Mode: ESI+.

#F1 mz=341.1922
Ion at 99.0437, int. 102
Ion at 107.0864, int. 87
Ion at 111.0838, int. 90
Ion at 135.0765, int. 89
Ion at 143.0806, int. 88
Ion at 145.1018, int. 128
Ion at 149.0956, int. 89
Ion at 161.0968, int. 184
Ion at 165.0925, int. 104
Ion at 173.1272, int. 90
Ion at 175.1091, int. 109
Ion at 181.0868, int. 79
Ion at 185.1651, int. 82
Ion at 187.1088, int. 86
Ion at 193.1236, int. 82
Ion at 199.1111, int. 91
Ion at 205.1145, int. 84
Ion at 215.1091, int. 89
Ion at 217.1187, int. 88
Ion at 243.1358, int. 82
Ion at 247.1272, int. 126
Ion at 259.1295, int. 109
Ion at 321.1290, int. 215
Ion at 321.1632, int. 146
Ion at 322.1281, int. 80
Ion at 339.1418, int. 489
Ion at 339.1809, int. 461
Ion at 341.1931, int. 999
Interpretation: By mass alone: 145.1018 C11H13+, 143.0806 C6H11N2O2+. Formula: undetermined. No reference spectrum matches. Retention 179 s.

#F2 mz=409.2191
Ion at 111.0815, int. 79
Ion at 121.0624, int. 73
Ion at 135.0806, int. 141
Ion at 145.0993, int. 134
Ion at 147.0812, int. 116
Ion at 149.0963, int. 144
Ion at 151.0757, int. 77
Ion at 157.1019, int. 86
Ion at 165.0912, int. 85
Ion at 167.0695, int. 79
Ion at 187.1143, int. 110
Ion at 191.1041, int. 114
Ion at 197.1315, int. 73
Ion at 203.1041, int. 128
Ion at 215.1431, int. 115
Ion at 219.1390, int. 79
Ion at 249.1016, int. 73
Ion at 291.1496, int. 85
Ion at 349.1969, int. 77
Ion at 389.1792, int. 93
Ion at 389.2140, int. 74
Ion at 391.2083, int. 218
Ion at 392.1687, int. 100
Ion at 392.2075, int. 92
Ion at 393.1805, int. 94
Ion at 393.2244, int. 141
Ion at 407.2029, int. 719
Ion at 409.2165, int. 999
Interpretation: Mass differences fit H2O to 391.2083, HF to 389.2140, C2H4O2 to 349.1969. By mass alone: 157.1019 C12H13+, 151.0757 C9H11O2+, 149.0963 C10H13O+, 135.0806 C9H11O+. Formula: undetermined. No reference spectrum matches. Retention 198 s.

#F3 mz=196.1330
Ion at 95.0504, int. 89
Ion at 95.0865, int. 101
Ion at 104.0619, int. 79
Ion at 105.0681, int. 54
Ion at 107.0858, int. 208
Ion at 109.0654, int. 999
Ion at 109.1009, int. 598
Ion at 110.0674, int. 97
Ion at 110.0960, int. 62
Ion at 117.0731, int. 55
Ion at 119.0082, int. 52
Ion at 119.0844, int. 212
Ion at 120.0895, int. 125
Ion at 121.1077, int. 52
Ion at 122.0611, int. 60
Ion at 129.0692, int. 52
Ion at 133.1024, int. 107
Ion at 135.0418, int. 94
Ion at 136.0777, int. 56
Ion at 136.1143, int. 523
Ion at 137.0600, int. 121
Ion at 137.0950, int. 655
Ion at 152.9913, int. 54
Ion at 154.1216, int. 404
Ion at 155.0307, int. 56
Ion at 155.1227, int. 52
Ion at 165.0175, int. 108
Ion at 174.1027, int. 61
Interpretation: Tentative composition C11H18NO2+. This spectrum alone may not be enough to confirm it. Retention 179 s.
Fragment ions: 107.0858: C8H11+ loss of C3H7NO2; 109.0654: C7H9O+ loss of C4H9NO; 109.1009: C8H13+ loss of C3H5NO2; 110.0960: C7H12N+ loss of C4H6O2; 119.0844: C9H11+ loss of C2H7NO2; 129.0692: C10H9+ loss of CH9NO2; 137.0600: C8H9O2+ loss of C3H9N; 137.0950: C9H13O+ loss of C2H5NO; 154.1216: C9H16NO+ loss of C2H2O

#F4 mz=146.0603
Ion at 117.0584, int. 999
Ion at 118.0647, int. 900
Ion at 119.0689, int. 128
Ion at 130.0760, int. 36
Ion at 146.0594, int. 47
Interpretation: Mass differences fit CO to 118.0647. By mass alone: 118.0647 C8H8N+. Formula: undetermined. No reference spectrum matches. Retention 183 s.

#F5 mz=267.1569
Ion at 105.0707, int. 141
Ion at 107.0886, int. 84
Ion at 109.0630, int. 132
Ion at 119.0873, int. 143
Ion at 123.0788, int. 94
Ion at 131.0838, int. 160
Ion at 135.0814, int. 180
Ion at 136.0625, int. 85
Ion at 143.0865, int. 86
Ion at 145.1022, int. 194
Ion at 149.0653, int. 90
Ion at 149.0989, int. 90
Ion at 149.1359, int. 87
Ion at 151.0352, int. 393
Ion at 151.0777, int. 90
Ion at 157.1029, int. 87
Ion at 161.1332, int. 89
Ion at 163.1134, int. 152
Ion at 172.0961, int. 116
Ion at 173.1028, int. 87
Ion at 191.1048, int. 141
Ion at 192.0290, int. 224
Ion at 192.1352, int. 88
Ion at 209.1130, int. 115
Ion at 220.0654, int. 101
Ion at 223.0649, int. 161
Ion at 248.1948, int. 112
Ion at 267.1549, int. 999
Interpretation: By mass alone: 173.1028 C6H13N4O2+. Formula: undetermined. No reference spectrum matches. Retention 177 s.

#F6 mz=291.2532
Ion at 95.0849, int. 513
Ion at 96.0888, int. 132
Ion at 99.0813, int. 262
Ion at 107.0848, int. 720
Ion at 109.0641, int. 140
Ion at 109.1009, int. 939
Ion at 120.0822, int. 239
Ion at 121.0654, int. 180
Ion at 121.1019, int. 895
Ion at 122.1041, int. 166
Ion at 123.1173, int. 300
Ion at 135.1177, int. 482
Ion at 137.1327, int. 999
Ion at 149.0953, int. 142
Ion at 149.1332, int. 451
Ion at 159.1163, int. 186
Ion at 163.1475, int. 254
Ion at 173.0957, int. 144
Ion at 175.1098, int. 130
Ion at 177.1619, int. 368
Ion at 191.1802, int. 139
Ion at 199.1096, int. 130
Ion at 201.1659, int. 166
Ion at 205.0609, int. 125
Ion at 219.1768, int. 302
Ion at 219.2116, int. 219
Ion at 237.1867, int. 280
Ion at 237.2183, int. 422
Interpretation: Formula: undetermined. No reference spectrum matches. Retention 202 s.

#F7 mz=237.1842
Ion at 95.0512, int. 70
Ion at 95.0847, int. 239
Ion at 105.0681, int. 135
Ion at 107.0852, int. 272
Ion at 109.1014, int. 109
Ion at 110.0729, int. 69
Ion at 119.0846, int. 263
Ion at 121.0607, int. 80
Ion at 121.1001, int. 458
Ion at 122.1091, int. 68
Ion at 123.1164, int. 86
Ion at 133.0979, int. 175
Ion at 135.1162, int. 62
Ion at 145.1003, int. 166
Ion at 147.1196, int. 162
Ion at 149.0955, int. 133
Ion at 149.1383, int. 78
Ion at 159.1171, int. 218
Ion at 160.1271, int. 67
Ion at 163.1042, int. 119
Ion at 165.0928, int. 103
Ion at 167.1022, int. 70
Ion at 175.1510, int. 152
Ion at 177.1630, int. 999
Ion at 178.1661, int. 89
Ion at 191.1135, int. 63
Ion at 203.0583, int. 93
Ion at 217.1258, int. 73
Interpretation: Likely formula C15H24O2 ([M+H]+, ion C15H25O2+). A better scan would help confirm this. Retention 196 s.
Fragment ions: 95.0847: C7H11+; 107.0852: C8H11+; 109.1014: C8H13+; 119.0846: C9H11+; 123.1164: C9H15+; 135.1162: C10H15+; 149.0955: C10H13O+ loss of C5H12O; 159.1171: C12H15+ loss of C3H10O2; 177.1630: C13H21+ loss of C2H4O2

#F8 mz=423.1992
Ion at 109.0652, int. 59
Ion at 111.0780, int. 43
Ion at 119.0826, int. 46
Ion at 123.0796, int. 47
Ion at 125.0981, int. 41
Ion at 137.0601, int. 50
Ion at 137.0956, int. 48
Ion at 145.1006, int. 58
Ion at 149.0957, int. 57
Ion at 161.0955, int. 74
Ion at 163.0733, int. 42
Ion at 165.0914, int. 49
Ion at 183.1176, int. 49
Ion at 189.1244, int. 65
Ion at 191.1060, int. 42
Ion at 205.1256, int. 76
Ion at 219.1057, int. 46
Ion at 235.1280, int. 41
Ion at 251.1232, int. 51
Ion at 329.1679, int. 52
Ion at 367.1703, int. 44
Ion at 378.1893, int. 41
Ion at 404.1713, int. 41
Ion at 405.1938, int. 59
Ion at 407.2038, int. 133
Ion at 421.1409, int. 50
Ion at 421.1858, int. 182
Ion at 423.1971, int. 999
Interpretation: Tentative composition C20H32NaO8+. A better scan would help confirm this. Retention 192 s.
Fragment ions: 109.0652: C7H9O+; 111.0780: C5H12NaO+; 123.0796: C8H11O+; 137.0601: C8H9O2+; 137.0956: C9H13O+; 145.1006: C11H13+; 149.0957: C10H13O+; 161.0955: C11H13O+; 163.0733: C8H12NaO2+; 165.0914: C10H13O2+; 183.1176: C14H15+; 189.1244: C11H18NaO+; 191.1060: C12H15O2+; 423.1971: C20H32NaO8+ precursor

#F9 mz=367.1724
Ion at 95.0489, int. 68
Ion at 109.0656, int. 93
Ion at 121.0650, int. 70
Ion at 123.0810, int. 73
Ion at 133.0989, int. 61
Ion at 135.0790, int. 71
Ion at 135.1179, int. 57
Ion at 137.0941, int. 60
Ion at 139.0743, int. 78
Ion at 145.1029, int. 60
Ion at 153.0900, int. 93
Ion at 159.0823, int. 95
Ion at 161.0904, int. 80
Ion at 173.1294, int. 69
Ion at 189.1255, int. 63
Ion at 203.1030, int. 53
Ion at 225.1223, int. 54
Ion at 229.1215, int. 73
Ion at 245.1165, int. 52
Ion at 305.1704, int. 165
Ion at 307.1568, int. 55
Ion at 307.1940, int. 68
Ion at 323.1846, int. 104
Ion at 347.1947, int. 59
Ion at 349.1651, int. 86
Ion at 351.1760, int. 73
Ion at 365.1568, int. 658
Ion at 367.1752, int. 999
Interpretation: By mass alone: 123.0810 C8H11O+, 121.0650 C8H9O+. Formula: undetermined. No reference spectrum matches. Retention 185 s.

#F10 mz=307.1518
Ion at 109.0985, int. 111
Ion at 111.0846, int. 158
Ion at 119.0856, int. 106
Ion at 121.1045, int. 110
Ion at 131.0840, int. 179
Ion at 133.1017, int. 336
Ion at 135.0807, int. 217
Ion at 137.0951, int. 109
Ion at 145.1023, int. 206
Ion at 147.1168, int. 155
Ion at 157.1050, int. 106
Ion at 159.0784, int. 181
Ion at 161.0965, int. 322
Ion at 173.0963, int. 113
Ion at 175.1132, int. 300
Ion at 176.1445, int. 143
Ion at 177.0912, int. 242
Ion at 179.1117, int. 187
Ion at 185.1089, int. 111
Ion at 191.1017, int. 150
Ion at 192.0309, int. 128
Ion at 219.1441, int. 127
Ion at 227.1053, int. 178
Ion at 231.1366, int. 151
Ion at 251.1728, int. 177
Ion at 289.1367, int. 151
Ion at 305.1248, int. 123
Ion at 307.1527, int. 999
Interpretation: Tentative composition C15H24NaO5+. Retention 199 s.

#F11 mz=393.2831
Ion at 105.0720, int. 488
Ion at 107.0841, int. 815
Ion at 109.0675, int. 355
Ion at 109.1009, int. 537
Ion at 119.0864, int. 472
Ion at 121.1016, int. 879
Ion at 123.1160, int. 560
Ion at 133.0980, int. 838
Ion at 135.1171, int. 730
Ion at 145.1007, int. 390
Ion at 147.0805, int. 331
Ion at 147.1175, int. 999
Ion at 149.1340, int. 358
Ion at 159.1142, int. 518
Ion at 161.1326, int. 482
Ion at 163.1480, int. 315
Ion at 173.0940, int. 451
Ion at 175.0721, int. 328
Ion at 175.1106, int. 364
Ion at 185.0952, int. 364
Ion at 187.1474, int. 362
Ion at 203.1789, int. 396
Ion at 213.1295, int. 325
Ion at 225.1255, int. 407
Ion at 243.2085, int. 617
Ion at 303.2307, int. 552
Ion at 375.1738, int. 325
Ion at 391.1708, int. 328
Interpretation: By mass alone: 163.1480 C12H19+, 161.1326 C12H17+, 147.1175 C11H15+, 145.1007 C11H13+, 135.1171 C10H15+, 123.1160 C9H15+, 109.1009 C8H13+. Formula: undetermined. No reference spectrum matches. Retention 192 s.

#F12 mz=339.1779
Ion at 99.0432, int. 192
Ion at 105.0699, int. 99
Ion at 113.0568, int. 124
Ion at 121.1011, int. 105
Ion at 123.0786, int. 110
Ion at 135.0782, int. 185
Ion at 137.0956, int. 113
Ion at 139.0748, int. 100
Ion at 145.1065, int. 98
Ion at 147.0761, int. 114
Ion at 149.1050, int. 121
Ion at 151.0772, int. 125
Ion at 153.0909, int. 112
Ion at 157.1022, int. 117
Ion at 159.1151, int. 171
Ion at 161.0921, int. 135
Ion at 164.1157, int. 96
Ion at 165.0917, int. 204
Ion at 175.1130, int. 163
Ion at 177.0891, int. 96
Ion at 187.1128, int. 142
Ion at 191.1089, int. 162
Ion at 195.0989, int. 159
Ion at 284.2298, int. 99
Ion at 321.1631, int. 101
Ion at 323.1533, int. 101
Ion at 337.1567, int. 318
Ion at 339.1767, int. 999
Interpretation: Mass differences fit C6H12O6 to 159.1151. By mass alone: 161.0921 C6H13N2O3+, 147.0761 C5H11N2O3+, 105.0699 C8H9+. Formula: undetermined. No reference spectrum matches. Retention 184 s.

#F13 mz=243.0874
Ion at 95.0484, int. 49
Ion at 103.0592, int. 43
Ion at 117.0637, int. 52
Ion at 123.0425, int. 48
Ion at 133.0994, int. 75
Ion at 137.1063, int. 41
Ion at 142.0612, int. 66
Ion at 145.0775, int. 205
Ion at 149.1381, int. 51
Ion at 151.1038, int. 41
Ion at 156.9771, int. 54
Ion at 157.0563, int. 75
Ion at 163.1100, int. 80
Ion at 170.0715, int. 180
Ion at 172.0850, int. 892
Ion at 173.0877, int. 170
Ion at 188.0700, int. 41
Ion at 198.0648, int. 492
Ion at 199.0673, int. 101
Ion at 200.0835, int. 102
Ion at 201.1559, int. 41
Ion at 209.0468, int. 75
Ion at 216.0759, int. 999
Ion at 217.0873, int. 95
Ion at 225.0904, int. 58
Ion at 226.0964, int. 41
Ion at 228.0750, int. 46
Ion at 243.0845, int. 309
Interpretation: Likely lumichrome, Cc1cc2nc3[nH]c(=O)[nH]c(=O)c3nc2cc1C (C12H10N4O2, [M+H]+). Retention 200 s.

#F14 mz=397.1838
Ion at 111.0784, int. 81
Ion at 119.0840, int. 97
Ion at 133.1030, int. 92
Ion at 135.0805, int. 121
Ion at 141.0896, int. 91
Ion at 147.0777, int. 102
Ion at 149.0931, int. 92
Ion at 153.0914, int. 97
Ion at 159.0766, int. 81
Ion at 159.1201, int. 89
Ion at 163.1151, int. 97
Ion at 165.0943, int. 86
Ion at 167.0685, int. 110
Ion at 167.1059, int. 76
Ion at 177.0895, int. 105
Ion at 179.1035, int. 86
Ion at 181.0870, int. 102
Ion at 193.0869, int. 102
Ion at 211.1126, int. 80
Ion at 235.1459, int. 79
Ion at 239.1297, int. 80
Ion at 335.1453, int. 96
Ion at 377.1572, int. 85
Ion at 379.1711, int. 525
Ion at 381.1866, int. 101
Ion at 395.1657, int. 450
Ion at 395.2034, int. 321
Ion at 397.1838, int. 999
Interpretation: Tentative composition C20H29O8+. A better scan would help confirm this. Retention 186 s.

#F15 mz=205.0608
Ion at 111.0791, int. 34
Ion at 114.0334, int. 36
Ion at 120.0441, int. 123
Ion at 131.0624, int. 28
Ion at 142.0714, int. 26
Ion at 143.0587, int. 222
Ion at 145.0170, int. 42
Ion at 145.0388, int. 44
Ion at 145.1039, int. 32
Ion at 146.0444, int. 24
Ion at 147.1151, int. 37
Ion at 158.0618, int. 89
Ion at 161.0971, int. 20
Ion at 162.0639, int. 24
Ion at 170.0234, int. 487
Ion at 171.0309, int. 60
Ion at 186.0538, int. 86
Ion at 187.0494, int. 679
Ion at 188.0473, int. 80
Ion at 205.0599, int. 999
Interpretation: Likely formula C10H8N2O3 ([M+H]+, ion C10H9N2O3+). A better scan would help confirm this. Retention 189 s.
Fragment ions: 120.0441: C7H6NO+ loss of C3H3NO2; 145.0388: C8H5N2O+ loss of C2H4O2; 187.0494: C10H7N2O2+ loss of H2O; 205.0599: C10H9N2O3+ precursor

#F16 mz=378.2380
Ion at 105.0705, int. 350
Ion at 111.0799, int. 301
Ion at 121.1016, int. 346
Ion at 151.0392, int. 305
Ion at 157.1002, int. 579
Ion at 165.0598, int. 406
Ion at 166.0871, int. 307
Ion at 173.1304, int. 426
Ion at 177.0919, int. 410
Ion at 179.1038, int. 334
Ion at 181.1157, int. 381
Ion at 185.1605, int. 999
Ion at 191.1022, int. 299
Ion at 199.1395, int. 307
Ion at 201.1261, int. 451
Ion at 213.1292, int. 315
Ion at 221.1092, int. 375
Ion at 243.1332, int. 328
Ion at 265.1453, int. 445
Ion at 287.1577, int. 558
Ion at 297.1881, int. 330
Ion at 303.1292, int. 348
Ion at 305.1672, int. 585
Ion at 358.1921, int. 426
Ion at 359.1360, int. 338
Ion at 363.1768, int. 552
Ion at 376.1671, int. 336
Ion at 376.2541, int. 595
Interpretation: The ion is C20H32N3O4+. A better scan would help confirm this. Retention 194 s.

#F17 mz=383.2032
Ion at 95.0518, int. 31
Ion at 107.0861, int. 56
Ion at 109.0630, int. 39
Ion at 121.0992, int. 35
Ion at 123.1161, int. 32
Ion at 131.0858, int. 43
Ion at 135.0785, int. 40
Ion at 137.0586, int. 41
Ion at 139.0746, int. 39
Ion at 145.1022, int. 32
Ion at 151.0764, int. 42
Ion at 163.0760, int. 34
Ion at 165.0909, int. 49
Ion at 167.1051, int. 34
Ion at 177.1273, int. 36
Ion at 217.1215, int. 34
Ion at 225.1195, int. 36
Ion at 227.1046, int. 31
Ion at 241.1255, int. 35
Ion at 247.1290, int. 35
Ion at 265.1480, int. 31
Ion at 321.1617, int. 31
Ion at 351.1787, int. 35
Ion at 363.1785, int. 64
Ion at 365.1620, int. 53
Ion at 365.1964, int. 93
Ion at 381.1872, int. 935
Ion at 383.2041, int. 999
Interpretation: Tentative composition C18H32NaO7+. Retention 180 s.

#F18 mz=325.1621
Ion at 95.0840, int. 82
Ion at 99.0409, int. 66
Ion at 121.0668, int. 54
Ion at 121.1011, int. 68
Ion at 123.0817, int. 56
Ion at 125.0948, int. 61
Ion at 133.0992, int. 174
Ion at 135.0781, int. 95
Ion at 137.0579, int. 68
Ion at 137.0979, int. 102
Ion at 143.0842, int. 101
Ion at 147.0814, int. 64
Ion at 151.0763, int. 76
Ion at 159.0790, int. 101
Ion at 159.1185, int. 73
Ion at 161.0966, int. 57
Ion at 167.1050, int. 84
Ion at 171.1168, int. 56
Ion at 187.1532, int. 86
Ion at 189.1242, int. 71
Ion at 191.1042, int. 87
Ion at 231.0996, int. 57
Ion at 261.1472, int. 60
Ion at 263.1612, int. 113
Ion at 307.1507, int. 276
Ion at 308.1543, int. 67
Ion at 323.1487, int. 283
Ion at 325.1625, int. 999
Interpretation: Tentative composition C15H26NaO6+. Retention 190 s.

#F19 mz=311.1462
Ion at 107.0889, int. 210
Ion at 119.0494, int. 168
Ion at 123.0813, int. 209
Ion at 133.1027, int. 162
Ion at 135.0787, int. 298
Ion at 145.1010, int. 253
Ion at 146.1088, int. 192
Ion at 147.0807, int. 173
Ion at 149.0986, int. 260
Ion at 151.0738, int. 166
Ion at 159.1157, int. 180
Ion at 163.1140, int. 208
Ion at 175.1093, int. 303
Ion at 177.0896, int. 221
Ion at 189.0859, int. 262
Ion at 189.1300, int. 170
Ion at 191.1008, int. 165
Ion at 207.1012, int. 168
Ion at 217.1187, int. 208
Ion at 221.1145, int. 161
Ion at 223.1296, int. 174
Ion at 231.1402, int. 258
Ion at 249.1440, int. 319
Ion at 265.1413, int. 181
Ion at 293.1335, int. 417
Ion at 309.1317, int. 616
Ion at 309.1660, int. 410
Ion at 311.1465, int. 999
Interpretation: Tentative composition C14H24NaO6+. Retention 176 s.

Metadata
Organism: Atta texana
MS platform: maXis
Material: fungus garden
Method: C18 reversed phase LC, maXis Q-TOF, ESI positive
Setting: fungus garden layer D
Extract: dichloromethane-methanol (2:1)
Dataset: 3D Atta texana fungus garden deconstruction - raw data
